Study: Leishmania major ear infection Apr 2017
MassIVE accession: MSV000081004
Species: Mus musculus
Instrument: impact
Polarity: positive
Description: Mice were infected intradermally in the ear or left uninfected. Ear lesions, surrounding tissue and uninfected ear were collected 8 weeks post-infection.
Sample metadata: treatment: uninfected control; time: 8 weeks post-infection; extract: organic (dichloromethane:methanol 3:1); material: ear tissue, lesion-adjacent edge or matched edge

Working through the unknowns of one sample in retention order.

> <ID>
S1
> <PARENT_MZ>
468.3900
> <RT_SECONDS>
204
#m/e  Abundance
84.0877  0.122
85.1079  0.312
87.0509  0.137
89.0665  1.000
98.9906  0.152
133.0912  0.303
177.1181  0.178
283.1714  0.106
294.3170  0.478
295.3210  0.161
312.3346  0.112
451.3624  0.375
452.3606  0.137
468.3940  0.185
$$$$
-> Ion formula probably C24H54NO7+. Much of the strong signal is not assigned to this ion.

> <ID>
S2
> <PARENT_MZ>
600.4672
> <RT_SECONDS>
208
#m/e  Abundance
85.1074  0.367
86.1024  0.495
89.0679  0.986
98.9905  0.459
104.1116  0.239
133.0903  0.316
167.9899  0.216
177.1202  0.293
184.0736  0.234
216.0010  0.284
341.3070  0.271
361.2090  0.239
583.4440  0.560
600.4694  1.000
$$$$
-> The ion is C30H66NO10+. This scan alone may not settle the call. Much of the strong signal is not assigned to this ion.

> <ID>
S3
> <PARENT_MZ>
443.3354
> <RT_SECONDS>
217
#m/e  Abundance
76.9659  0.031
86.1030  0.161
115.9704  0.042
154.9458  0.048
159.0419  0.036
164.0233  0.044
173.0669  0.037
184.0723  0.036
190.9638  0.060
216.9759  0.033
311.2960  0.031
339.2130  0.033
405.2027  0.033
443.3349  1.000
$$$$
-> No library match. No formula scored well. Precursor loses C5H8O4 to 311.2960.
